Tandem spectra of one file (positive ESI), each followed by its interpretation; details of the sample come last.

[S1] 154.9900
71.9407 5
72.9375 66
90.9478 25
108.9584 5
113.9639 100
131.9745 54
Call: Reads as inorganic or metal-containing ion. Estimated probability 0.80. Eluted at 7.8 min.

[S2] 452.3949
62.9823 16
89.0599 100
107.9644 4
112.9529 5
133.0860 67
145.9337 4
156.9640 6
165.0914 8 C10H13O2+
187.9212 4
239.1495 60 C10H23O6+
421.2109 24
Call: Likely formula C24H50O6 ([M+NH4]+, ion C24H54NO6+). Estimated probability 0.77. Eluted at 7.8 min.
Candidates for C24H50O6 [M+NH4]+, with the chance of each: CCCCCCCCCCCCCCOCCOCCOCCOCCOCCO 47% | something else 53%

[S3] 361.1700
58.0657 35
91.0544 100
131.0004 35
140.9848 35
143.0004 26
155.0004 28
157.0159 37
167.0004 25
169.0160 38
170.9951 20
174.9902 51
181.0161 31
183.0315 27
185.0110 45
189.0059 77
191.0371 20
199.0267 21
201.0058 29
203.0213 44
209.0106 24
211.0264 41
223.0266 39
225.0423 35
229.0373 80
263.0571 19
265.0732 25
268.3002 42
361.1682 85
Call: Reads as nickel adduct ion (NiC17H35O2S+). Estimated probability 0.69. Eluted at 7.8 min.

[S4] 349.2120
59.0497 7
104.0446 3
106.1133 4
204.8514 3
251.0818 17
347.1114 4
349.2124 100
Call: Best ion formula, uncertain: C19H29N2O4+. A better scan would help confirm this. Eluted at 7.8 min.

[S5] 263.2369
57.0704 12 C4H9+
67.0547 32 C5H7+
69.0704 7 C5H9+
71.0861 4 C5H11+
81.0702 55 C6H9+
83.0858 8 C6H11+
93.0701 16 C7H9+
95.0857 77 C7H11+
97.1013 6 C7H13+
105.0699 4 C8H9+
107.0858 19 C8H11+
109.1016 44 C8H13+
113.0963 5 C7H13O+
119.0858 18 C9H11+
121.1013 19 C9H13+
123.1171 20 C9H15+
133.1014 20 C10H13+
135.1169 8 C10H15+
137.1325 5 C10H17+
147.1172 19 C11H15+
149.1331 13 C11H17+
161.1327 16 C12H17+
163.1486 7 C12H19+
165.1642 6 C12H21+ loss of C6H10O
175.1486 8 C13H19+ loss of C5H12O
189.1643 17 C14H21+ loss of C4H10O
245.2266 57 C18H29+ loss of H2O
263.2372 100 C18H31O+ precursor
Call: Composition C18H31O+; not identified further. Class: Fatty Acyls. Estimated probability 1.00. Eluted at 7.9 min.

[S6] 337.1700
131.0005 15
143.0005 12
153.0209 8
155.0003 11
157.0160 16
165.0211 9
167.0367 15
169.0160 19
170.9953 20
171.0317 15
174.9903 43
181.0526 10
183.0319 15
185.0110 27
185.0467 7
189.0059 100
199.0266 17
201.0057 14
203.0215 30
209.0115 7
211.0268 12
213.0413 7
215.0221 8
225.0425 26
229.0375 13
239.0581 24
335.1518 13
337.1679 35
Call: Reads as nickel adduct ion (NiC15H35O2S+). Estimated probability 0.66. Eluted at 7.9 min.

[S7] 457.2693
50.0788 3
68.9105 3
73.0223 3
85.0287 9 C4H5O2+
104.0523 5
134.9821 18 CH5NaO4P+
165.0914 26 C10H13O2+
166.0944 5
191.0091 33 C4H9NaO5P+
457.2702 100 C22H43NaO6P+ precursor
Call: Likely formula C22H43O6P ([M+Na]+, ion C22H43NaO6P+). Estimated probability 0.87. Eluted at 7.9 min.
Candidates for C22H43O6P [M+Na]+, with the chance of each: CCCCCCCCCCCCCCCCCC(=O)OCC1COP(=O)(OC)O1 (in silico) 10% | CCCCCCCCC=CCCCCCCCC1OCC(COP(=O)(O)OC)O1 (in silico) 5% | something else 85%

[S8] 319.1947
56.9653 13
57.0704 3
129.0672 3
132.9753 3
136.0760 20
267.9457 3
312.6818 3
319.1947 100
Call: Reads as calcium adduct ion (CaC18H31O2+). A better scan would help confirm this. Estimated probability 0.74. Eluted at 7.9 min.

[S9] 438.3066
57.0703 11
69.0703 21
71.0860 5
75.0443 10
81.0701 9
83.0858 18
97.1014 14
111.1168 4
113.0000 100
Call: Small ions: 97.1014 C7H13+, 83.0858 C6H11+, 81.0701 C6H9+, 75.0443 C3H7O2+, 69.0703 C5H9+, 57.0703 C4H9+. No confident formula. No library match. Eluted at 7.9 min.

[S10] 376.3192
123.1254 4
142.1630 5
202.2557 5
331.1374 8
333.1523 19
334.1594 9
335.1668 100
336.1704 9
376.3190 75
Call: Composition C22H43NNaO2+; not identified further. Another ion of the same compound would help confirm this. Much of the strong signal is not assigned to this ion. Eluted at 7.9 min.

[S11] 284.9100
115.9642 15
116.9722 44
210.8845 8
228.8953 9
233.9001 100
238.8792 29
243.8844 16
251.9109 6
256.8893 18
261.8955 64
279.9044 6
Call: Reads as inorganic or metal-containing ion. Estimated probability 0.80. Eluted at 8.0 min.

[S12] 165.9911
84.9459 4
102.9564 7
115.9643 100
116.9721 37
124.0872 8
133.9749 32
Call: Reads as inorganic or metal-containing ion. Estimated probability 0.80. Eluted at 8.0 min.

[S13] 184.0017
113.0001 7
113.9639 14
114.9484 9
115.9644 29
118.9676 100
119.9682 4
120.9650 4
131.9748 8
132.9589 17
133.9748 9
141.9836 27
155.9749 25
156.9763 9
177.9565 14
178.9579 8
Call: Reads as inorganic or metal-containing ion. Estimated probability 0.80. Eluted at 8.0 min.

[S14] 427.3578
55.0548 6 C4H7+
57.0704 6 C4H9+
69.0703 20 C5H9+
81.0702 8 C6H9+
83.0859 11 C6H11+
97.1012 5 C7H13+
149.0961 7 C10H13O+
163.1122 6 C11H15O+
165.0913 100 C10H13O2+
177.0907 6 C11H13O2+
191.1073 7 C12H15O2+
203.1064 7 C13H15O2+
205.1224 9 C13H17O2+
Call: Likely formula C29H46O2 ([M+H]+, ion C29H47O2+). Estimated probability 0.84. Eluted at 8.0 min.
Candidates for C29H46O2 [M+H]+, with the chance of each: CC(C)=CCCC(C)=CCCC(C)CCCC1(C)CCc2c(C)c(O)c(C)c(C)c2O1 49% | something else 51%

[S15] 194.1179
58.0657 17 C3H8N+
135.0443 67 C8H7O2+ loss of C3H9N
194.1176 100 C11H16NO2+ precursor
Call: [M]+ of C11H16NO2; best candidate, uncertain: (4-carboxyphenyl)methyl-trimethylazanium, C[N+](C)(C)Cc1ccc(C(=O)O)cc1. Estimated probability 0.58. Eluted at 8.1 min.
Candidates for C11H16NO2 [M]+, with the chance of each: (4-carboxyphenyl)methyl-trimethylazanium, C[N+](C)(C)Cc1ccc(C(=O)O)cc1 58% | (3-carboxyphenyl)methyl-trimethylazanium, C[N+](C)(C)Cc1cccc(C(=O)O)c1 6% | something else 36%

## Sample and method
Organism: Mus musculus
Mass spectrometer: Q Exactive
Study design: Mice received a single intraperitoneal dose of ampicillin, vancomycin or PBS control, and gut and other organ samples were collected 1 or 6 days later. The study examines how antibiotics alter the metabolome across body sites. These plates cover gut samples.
Sample: material: caecum; method: reverse phase C18, positive ESI, Q Exactive; extract: methanol-water (1:1)
Data set: ABX 3D Mouse Plates 1-16
